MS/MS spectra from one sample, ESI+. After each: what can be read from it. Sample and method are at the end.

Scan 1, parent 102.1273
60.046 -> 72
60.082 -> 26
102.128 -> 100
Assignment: Ion formula probably C6H16N+. Retention 7.7 min.

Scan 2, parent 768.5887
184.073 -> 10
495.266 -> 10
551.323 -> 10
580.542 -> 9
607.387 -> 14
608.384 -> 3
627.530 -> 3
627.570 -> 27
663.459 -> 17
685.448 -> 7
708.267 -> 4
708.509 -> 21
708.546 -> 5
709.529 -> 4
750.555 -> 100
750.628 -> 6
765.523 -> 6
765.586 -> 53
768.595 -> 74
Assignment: Ion formula probably C44H83NO7P+. This scan alone may not settle the call. Retention 7.7 min.
Assigned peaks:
m/z 184.073 C5H15NO4P+
m/z 580.542 C40H70NO+ loss of C4H13O6P
m/z 627.570 C42H75O3+ loss of C2H8NO4P
m/z 768.595 C44H83NO7P+ precursor

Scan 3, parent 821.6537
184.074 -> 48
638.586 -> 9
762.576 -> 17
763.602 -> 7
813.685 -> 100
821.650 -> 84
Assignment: Ion formula probably C46H91N2NaO6P+. Retention 7.7 min.

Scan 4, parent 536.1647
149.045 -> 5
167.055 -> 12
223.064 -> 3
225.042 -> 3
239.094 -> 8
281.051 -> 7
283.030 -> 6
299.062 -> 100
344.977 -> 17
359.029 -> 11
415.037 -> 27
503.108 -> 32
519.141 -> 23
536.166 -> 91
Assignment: Likely siloxane background ion. Retention 6.9 min.

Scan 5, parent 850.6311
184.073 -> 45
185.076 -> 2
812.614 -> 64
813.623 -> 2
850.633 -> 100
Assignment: Ion formula probably C49H89NO8P+. Retention 7.4 min.
Assigned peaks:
m/z 184.073 C5H15NO4P+
m/z 812.614 C46H87NO8P+ loss of C3H2
m/z 850.633 C49H89NO8P+ precursor

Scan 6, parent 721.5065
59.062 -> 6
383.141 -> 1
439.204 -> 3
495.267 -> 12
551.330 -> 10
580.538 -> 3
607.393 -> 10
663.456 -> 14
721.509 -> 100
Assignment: Ion formula probably C44H70N2O4P+. Another ion of the same compound would help confirm this. Retention 7.7 min.
Assigned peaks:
m/z 439.204 C26H32O4P+
m/z 495.267 C30H40O4P+
m/z 551.330 C34H48O4P+ loss of C10H22N2
m/z 607.393 C38H56O4P+ loss of C6H14N2
m/z 663.456 C42H64O4P+ loss of C2H6N2
m/z 721.509 C44H70N2O4P+ precursor

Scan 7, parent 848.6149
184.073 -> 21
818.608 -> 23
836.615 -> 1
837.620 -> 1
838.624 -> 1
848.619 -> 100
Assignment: Ion formula probably C49H87NO8P+. Likely class: Glycerophospholipids. Retention 7.1 min.
Assigned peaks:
m/z 184.073 C5H15NO4P+
m/z 818.608 C48H85NO7P+ loss of CH2O
m/z 848.619 C49H87NO8P+ precursor

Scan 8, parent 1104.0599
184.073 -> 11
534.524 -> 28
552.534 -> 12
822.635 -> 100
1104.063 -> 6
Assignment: Ion formula probably C70H139N2O6+. This scan alone may not settle the call. Much of the strong signal is not assigned to this ion. Retention 7.3 min.

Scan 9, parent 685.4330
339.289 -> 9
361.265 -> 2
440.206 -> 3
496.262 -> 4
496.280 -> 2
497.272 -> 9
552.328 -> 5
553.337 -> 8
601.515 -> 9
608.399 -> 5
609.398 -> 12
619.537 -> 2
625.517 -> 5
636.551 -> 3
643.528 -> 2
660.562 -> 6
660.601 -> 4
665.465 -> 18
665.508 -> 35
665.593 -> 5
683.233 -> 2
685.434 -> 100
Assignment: Ion formula probably C42H63NaO4P+. This scan alone may not settle the call. Retention 7.7 min.

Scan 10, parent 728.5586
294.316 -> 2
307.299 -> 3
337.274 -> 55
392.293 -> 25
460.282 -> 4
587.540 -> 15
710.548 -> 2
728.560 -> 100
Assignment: Tentatively the lipid PE O-36:3 (C41H78NO7P, [M+H]+). Retention 7.4 min.
Assigned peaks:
m/z 294.316 C20H40N+
m/z 307.299 C21H39O+
m/z 337.274 C21H37O3+
m/z 460.282 C23H43NO6P+
m/z 587.540 C39H71O3+ loss of C2H8NO4P
m/z 728.560 C41H79NO7P+ precursor

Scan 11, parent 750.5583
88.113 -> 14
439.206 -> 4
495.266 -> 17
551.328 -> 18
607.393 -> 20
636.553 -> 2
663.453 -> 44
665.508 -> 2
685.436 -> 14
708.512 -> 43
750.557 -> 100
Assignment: Mass differences fit C3H6 to 708.512. By mass alone: 88.113 C5H14N+. Retention 7.7 min.

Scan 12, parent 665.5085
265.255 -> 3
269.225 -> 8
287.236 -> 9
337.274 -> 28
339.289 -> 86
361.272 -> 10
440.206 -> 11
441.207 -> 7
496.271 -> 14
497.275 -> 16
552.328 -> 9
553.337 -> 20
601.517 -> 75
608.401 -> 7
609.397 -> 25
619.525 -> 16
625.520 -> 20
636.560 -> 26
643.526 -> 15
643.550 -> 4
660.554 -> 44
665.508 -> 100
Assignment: Composition C41H70NaO5+; not identified further. Another ion of the same compound would help confirm this. Retention 7.7 min.

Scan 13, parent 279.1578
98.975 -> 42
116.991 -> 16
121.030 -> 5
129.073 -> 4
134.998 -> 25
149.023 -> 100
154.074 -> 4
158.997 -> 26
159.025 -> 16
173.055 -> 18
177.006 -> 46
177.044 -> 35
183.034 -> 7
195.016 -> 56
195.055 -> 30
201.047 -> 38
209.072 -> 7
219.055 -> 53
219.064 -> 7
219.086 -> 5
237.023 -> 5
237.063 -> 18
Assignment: Ion C16H23O4+, likely [M+H]+ of C16H22O4; structure open. Much of the strong signal is not assigned to this ion. Retention 8.0 min.

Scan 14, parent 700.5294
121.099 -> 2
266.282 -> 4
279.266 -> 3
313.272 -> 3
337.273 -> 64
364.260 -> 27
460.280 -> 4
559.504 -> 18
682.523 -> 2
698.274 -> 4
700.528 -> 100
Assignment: Tentatively the lipid PE O-34:3 (C39H74NO7P, [M+H]+). Retention 6.8 min.
Assigned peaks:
m/z 266.282 C18H36N+
m/z 279.266 C19H35O+
m/z 313.272 C19H37O3+
m/z 337.273 C21H37O3+
m/z 364.260 C18H39NO4P+
m/z 460.280 C23H43NO6P+
m/z 700.528 C39H75NO7P+ precursor

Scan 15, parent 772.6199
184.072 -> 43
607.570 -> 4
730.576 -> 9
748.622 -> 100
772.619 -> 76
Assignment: Ion formula probably C44H87NO7P+. Retention 7.8 min.

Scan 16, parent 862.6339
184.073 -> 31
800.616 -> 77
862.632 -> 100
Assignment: Ion formula probably C50H89NO8P+. Retention 7.4 min.

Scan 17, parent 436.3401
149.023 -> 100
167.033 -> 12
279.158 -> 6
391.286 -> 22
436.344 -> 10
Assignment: Ion C26H46NO4+, likely [M+NH4]+ of C26H42O4; structure open. This scan alone may not settle the call. Retention 7.9 min.
Assigned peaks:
m/z 149.023 C8H5O3+
m/z 167.033 C8H7O4+
m/z 279.158 C16H23O4+ loss of C10H23N
m/z 391.286 C24H39O4+ loss of C2H7N
m/z 436.344 C26H46NO4+ precursor

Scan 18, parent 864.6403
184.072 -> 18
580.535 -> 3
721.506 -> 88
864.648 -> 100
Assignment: Tentatively the lipid PC 42:5 (C50H90NO8P, [M+H]+). This scan alone may not settle the call. Retention 7.7 min.
Assigned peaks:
m/z 184.072 C5H15NO4P+
m/z 864.648 C50H91NO8P+ precursor

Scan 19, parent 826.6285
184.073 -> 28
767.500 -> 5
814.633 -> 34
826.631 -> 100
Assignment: Ion formula probably C47H89NO8P+. This scan alone may not settle the call. Retention 7.5 min.
Assigned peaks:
m/z 184.073 C5H15NO4P+
m/z 826.631 C47H89NO8P+ precursor

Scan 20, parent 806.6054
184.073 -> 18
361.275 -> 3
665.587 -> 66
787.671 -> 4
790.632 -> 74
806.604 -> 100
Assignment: Composition C47H85NO7P+; not identified further. Retention 7.8 min.
Assigned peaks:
m/z 184.073 C5H15NO4P+
m/z 665.587 C45H77O3+ loss of C2H8NO4P
m/z 806.604 C47H85NO7P+ precursor

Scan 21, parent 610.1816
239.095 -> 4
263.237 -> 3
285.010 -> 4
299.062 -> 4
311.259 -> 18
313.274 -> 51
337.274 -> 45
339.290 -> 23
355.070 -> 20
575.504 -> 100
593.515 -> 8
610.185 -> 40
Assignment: Likely siloxane background ion. This scan alone may not settle the call. Retention 7.6 min.

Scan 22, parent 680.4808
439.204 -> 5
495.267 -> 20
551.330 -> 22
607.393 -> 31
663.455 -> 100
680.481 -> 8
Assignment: Likely Tris(2,4-di-tert-butylphenyl)phosphate, CC(C)(C)c1ccc(OP(=O)(Oc2ccc(C(C)(C)C)cc2C(C)(C)C)Oc2ccc(C(C)(C)C)cc2C(C)(C)C)c(C(C)(C)C)c1 (C42H63O4P, [M+NH4]+). Likely class: Organic phosphoric acids and derivatives. Retention 7.7 min.
Assigned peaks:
m/z 439.204 C26H32O4P+
m/z 495.267 C30H40O4P+ loss of C12H27N
m/z 551.330 C34H48O4P+ loss of C8H19N
m/z 607.393 C38H56O4P+ loss of C4H11N
m/z 663.455 C42H64O4P+ loss of NH3
m/z 680.481 C42H67NO4P+ precursor
Structure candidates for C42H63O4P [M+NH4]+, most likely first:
Tris(2,4-di-tert-butylphenyl)phosphate, CC(C)(C)c1ccc(OP(=O)(Oc2ccc(C(C)(C)C)cc2C(C)(C)C)Oc2ccc(C(C)(C)C)cc2C(C)(C)C)c(C(C)(C)C)c1 (73%)
tris(3,5-ditert-butylphenyl) phosphate, CC(C)(C)c1cc(OP(=O)(Oc2cc(C(C)(C)C)cc(C(C)(C)C)c2)Oc2cc(C(C)(C)C)cc(C(C)(C)C)c2)cc(C(C)(C)C)c1 (4%)
something else (23%)

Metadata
Organism: Mus musculus
Preparation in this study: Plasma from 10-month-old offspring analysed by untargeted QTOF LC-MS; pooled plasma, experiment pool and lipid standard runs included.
Sample metadata: time: 10 months; material: plasma; treatment: maternal Western diet plus BPA
Title: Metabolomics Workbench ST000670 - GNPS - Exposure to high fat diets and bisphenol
